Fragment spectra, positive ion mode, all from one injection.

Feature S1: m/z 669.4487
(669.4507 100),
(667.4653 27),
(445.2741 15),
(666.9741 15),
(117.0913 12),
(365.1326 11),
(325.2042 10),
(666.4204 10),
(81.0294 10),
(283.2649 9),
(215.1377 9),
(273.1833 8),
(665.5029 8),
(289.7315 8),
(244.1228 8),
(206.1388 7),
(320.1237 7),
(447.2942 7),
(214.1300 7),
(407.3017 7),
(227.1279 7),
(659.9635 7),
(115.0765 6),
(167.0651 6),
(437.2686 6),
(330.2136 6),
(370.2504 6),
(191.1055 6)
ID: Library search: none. No formula scored well. Low-mass fragments fit 117.0913 C6H13O2+. RT = 7.9 min

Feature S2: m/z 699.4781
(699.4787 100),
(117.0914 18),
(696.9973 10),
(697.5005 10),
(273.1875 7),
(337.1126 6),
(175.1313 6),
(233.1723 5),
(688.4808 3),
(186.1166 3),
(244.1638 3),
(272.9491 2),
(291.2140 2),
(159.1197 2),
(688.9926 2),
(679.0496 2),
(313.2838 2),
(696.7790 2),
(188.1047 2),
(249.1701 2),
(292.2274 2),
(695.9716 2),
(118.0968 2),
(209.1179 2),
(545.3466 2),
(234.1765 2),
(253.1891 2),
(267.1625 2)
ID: Best ion formula, uncertain: C40H68NaO8+. Another ion of the same compound would help confirm this. RT = 8.0 min

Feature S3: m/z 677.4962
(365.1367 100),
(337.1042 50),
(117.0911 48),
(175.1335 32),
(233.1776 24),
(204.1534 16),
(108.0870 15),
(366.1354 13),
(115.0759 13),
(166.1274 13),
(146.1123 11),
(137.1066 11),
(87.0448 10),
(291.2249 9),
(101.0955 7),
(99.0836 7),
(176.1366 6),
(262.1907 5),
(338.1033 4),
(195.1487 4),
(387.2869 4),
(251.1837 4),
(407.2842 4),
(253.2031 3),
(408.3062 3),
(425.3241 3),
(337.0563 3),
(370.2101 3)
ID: Best ion formula, uncertain: C40H69O8+. A better scan would help confirm this. RT = 8.0 min

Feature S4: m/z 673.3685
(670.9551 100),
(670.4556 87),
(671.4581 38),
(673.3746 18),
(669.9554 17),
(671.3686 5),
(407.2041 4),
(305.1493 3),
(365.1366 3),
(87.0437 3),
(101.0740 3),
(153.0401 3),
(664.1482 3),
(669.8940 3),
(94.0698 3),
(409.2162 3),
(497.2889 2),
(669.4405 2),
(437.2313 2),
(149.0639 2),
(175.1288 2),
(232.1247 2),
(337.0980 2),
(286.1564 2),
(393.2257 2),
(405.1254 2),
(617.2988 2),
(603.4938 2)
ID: Best ion formula, uncertain: C39H54NaO8+. Another ion of the same compound would help confirm this. Some main peaks are unassigned, so the spectrum may be mixed. RT = 7.9 min

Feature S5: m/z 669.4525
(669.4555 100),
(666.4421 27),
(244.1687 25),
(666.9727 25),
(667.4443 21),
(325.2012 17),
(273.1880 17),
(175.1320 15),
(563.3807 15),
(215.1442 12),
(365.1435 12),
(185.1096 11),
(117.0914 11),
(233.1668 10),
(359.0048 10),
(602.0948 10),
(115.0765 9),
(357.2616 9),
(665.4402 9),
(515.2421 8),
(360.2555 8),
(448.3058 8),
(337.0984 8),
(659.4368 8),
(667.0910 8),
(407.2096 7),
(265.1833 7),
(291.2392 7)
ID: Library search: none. No formula scored well. Low-mass fragments fit 117.0914 C6H13O2+. RT = 7.9 min

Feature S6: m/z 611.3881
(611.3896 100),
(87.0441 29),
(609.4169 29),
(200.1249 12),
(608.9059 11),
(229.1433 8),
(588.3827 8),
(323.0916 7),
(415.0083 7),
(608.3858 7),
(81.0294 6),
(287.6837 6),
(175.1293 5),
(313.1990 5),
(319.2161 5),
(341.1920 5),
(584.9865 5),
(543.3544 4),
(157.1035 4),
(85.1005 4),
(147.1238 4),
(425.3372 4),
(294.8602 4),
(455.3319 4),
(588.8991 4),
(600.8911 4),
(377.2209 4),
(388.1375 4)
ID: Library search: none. No formula scored well. Low-mass fragments fit 147.1238 C5H15N4O+, 87.0441 C4H7O2+, 85.1005 C6H13+. RT = 8.0 min

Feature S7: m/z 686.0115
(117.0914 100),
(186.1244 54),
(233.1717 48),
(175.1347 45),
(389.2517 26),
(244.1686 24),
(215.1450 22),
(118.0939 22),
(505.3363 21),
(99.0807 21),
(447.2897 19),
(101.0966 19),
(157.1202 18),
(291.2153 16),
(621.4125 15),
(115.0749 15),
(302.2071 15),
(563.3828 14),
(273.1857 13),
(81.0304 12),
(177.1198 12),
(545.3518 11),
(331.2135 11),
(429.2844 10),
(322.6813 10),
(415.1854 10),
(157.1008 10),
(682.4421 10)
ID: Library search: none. No formula scored well. Low-mass fragments fit 157.1008 C12H13+, 117.0914 C6H13O2+, 101.0966 C6H13O+, 99.0807 C6H11O+. RT = 8.0 min

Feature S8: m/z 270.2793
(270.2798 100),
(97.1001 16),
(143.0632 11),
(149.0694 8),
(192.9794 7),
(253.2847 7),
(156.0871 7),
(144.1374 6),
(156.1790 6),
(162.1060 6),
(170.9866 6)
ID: Best ion formula, uncertain: C17H36NO+. RT = 8.0 min

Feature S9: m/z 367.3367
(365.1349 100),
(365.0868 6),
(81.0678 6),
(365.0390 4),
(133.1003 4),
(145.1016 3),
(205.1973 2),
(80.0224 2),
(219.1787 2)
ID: The ion is C27H43+. A better scan would help confirm this. Some main peaks are unassigned, so the spectrum may be mixed. RT = 7.9 min

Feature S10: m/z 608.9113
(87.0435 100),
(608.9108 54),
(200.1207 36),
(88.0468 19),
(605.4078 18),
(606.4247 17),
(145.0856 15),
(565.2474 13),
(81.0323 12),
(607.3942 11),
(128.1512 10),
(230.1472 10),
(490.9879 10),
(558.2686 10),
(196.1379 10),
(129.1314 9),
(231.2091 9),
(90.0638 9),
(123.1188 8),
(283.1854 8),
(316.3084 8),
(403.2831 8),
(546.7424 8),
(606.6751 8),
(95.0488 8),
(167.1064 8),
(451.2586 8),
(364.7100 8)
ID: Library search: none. No formula scored well. Low-mass fragments fit 145.0856 C7H13O3+, 95.0488 C6H7O+, 87.0435 C4H7O2+. RT = 8.0 min

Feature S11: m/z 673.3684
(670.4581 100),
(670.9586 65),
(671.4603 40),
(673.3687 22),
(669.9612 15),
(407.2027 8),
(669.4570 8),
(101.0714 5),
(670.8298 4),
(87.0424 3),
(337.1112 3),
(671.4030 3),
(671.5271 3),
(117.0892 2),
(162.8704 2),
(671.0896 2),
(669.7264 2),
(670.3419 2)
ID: Best ion formula, uncertain: C39H54NaO8+. Another ion of the same compound would help confirm this. Some main peaks are unassigned, so the spectrum may be mixed. RT = 7.9 min

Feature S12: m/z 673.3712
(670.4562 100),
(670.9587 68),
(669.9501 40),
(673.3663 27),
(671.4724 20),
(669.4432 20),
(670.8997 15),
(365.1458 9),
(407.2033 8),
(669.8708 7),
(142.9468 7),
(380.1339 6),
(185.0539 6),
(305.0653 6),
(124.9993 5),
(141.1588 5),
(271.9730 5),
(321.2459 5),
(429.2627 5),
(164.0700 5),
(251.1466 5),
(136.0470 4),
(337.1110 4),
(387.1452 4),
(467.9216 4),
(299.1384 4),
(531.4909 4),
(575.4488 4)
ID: Best ion formula, uncertain: C39H54NaO8+. Another ion of the same compound would help confirm this. Some main peaks are unassigned, so the spectrum may be mixed. RT = 7.9 min

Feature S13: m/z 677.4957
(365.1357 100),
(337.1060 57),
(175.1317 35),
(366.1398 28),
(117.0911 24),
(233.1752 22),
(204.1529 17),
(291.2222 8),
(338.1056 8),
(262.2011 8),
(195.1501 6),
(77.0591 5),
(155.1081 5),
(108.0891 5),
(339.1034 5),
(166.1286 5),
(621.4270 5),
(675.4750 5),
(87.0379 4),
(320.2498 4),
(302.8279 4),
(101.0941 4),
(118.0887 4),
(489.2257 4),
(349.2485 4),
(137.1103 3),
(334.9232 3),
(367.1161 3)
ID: Best ion formula, uncertain: C40H69O8+. A better scan would help confirm this. RT = 8.0 min

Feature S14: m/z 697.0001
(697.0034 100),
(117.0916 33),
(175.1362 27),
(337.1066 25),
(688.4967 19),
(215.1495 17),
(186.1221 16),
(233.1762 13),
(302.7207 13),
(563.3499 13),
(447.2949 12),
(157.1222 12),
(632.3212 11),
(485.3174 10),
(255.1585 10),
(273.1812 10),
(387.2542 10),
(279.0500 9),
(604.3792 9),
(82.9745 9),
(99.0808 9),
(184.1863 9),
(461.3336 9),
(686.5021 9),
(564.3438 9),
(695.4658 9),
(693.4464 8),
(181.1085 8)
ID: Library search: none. No formula scored well. Low-mass fragments fit 157.1222 C9H17O2+, 99.0808 C6H11O+. RT = 8.0 min

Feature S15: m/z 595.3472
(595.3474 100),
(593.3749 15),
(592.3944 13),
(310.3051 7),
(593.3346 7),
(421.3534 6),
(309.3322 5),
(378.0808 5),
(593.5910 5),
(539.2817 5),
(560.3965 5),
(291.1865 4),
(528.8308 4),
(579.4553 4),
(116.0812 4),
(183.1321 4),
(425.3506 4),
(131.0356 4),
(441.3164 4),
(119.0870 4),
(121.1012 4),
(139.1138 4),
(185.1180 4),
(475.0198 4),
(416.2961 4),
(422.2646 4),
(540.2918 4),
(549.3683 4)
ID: Best ion formula, uncertain: C30H52NaO10+. Another ion of the same compound would help confirm this. RT = 7.9 min

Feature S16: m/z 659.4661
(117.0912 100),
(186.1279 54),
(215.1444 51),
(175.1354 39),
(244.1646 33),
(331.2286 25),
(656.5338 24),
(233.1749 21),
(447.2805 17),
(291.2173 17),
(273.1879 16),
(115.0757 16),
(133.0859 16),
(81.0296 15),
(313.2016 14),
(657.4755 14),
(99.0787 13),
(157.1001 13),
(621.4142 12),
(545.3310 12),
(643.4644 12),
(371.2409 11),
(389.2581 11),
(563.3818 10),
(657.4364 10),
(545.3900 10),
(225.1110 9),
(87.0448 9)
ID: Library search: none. No formula scored well. Low-mass fragments fit 133.0859 C6H13O3+, 117.0912 C6H13O2+, 115.0757 C6H11O2+. Possible markers: 133.0859 (polyethylene glycol unit). RT = 7.8 min

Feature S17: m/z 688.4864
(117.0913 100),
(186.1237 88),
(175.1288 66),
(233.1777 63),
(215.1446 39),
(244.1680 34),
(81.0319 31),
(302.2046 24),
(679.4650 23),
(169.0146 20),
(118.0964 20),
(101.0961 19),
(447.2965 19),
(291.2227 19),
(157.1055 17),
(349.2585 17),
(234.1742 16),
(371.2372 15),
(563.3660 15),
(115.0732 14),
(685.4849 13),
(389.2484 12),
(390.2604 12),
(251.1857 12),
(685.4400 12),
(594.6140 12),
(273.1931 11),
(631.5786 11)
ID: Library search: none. No formula scored well. Low-mass fragments fit 117.0913 C6H13O2+, 101.0961 C6H13O+. RT = 8.0 min

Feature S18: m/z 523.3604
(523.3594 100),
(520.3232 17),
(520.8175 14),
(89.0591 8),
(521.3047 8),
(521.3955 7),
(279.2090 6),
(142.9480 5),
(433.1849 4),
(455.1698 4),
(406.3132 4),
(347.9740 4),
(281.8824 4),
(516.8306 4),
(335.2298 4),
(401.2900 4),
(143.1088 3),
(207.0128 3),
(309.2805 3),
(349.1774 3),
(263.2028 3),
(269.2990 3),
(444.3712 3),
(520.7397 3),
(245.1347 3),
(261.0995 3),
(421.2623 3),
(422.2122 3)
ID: Best ion formula, uncertain: C28H52NaO7+. A better scan would help confirm this. RT = 7.7 min

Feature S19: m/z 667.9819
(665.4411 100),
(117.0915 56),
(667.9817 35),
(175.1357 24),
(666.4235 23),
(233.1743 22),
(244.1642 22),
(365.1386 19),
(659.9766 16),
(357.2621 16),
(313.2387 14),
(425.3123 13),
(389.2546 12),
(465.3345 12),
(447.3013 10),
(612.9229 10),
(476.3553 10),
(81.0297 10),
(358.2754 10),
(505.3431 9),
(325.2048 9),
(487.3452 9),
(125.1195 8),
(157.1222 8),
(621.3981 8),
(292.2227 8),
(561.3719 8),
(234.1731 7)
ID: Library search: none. No formula scored well. Low-mass fragments fit 157.1222 C9H17O2+, 117.0915 C6H13O2+. RT = 7.8 min

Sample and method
Organism: Homo sapiens
Instrument: maXis
Preparation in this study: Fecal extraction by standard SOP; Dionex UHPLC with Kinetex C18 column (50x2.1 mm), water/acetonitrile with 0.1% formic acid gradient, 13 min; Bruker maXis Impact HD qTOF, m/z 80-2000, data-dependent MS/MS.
This injection: material: feces
Dataset: Danone fermentation study
Tags: fecal, fermentation, fermented foods
Accession: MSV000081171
